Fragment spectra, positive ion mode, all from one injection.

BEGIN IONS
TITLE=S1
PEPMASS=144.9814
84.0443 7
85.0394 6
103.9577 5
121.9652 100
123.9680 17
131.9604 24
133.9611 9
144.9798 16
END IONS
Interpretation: Likely inorganic or metal-containing ion. RT = 8.7 min

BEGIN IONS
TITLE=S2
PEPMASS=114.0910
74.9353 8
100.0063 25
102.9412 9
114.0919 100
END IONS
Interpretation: Ion formula probably C6H12NO+. This scan alone may not settle the call. RT = 8.1 min

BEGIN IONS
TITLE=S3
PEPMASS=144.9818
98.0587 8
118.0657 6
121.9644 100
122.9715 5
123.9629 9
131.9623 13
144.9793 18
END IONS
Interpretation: Likely inorganic or metal-containing ion. RT = 8.7 min

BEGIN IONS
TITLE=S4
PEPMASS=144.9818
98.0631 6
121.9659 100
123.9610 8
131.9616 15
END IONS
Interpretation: Likely inorganic or metal-containing ion. RT = 8.6 min

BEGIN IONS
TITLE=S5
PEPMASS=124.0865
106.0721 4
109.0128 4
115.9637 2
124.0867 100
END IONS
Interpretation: Ion formula probably C6H10N3+. RT = 8.8 min

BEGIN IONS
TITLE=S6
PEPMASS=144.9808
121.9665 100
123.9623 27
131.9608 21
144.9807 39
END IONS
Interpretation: Likely inorganic or metal-containing ion. RT = 8.7 min

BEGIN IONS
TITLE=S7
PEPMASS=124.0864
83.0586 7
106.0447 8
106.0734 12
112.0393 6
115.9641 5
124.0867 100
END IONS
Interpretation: Composition C6H10N3+; not identified further. This scan alone may not settle the call. RT = 8.9 min

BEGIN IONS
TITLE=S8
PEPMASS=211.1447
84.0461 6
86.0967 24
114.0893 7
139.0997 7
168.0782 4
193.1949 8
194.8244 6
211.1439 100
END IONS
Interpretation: Ion formula probably C11H19N2O2+. RT = 8.4 min.
Annotated peaks: 86.0967 C5H12N+ | 211.1439 C11H19N2O2+ (precursor)

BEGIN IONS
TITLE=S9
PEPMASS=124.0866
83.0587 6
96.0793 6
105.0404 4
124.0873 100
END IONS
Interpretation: Composition C6H10N3+; not identified further. This scan alone may not settle the call. RT = 8.6 min

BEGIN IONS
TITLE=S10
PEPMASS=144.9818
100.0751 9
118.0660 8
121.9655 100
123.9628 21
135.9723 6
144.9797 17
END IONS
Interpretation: Ion formula probably C2H7ClO3P+. Some main peaks are unassigned, so the spectrum may be mixed. RT = 8.6 min

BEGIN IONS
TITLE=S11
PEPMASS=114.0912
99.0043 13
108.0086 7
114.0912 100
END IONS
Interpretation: Ion formula probably C6H12NO+. RT = 8.3 min

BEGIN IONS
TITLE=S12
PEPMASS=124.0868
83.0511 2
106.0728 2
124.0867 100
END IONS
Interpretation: Ion formula probably C6H10N3+. This scan alone may not settle the call. RT = 8.8 min

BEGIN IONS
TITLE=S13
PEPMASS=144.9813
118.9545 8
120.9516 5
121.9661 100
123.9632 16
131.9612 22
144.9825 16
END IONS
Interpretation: Likely inorganic or metal-containing ion. RT = 8.7 min

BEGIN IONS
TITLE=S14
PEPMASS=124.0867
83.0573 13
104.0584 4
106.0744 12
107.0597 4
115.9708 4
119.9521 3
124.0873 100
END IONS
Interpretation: Composition C6H10N3+; not identified further. This scan alone may not settle the call. RT = 8.6 min

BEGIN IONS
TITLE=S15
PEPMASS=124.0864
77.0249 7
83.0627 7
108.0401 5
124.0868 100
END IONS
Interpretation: Composition C6H10N3+; not identified further. This scan alone may not settle the call. RT = 8.6 min

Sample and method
Study organism: Homo sapiens
Mass spectrometer: maXis
This injection: strain: Propionibacterium acnes HL025PA1; extract: SPE, 100% methanol elution; setting: anaerobic; material: culture supernatant; medium: reinforced clostridial medium; method: C18 reverse phase, positive ESI, maXis Impact HD
Dataset: HMP cultures full set
Keywords: bacteria, cultures, gut
MassIVE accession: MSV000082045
